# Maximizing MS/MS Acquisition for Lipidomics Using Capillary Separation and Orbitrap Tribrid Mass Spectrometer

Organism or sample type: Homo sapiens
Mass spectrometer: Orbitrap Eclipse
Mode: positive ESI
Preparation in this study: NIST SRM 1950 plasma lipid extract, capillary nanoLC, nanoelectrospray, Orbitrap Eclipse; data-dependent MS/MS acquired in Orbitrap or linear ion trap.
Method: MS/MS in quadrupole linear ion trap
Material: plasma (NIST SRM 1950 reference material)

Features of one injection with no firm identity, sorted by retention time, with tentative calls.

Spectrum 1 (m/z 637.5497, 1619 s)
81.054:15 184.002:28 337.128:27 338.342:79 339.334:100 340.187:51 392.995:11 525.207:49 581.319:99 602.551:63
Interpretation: No formula scored well. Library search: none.

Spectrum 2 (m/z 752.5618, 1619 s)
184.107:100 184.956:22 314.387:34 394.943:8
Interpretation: Ion formula probably C43H79NO7P+. A better scan would help confirm this. Some main peaks are unassigned, so the spectrum may be mixed.

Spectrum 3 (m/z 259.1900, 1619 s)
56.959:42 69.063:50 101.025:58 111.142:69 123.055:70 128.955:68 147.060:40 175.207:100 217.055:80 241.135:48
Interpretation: No formula scored well. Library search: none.
